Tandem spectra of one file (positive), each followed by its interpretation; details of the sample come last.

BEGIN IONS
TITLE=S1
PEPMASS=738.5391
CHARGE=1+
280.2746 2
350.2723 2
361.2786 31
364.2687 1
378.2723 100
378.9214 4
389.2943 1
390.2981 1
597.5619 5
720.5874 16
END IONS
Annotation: Ion formula probably C42H77NO7P+. Much of the strong signal is not assigned to this ion. Eluted at 44.7 min.

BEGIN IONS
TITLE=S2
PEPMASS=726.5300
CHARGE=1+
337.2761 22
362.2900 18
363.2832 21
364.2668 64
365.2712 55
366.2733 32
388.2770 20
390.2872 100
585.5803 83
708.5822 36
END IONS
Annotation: Ion formula probably C41H75NO7P+. What was isolated is the M+2 isotope of that ion. Eluted at 44.7 min.

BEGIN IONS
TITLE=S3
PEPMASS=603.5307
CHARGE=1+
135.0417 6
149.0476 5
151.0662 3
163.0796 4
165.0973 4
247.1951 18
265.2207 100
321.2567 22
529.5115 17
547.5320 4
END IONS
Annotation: The ion is C39H71O4+. A better scan would help confirm this. Much of the strong signal is not assigned to this ion. Eluted at 44.9 min.

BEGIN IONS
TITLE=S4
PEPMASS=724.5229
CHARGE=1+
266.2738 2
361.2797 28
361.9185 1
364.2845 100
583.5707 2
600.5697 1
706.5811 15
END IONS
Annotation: The ion is C41H75NO7P+. A better scan would help confirm this. Eluted at 45.1 min.

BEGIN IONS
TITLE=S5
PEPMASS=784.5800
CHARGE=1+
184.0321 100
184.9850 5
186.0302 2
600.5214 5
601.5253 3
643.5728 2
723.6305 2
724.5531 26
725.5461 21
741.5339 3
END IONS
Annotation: Ion formula probably C44H83NO8P+. A better scan would help confirm this. Eluted at 45.1 min.

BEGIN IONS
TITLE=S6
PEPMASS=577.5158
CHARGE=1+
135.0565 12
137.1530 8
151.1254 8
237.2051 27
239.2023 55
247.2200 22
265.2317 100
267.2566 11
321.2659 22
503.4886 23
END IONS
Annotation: The ion is C37H69O4+. A better scan would help confirm this. Eluted at 45.6 min.

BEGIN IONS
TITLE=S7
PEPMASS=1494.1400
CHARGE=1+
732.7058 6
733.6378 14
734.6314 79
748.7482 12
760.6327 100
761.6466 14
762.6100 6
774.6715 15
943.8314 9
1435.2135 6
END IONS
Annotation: Ion formula probably C80H164N2NaO16P2+. Another ion of the same compound would help confirm this. Much of the strong signal is not assigned to this ion. Eluted at 45.6 min.

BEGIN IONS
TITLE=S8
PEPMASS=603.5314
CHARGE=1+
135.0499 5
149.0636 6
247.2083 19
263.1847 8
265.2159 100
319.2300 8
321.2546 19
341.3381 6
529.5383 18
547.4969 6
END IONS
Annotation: Ion formula probably C39H71O4+. Eluted at 46.1 min.
Assigned peaks: 265.2159 C17H29O2+

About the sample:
Organism or sample type: Homo sapiens
Mass spectrometer: LTQ Orbitrap Velos
Preparation in this study: Lipids extracted from infected cells; LC-MS on LTQ Orbitrap Velos in positive ionization mode.
This injection: strain: 2B4; material: cells; time: 48 h post-infection; treatment: mock infection; dose: MOI 5; method: lipidomics, positive ionization, LTQ Orbitrap Velos
Project: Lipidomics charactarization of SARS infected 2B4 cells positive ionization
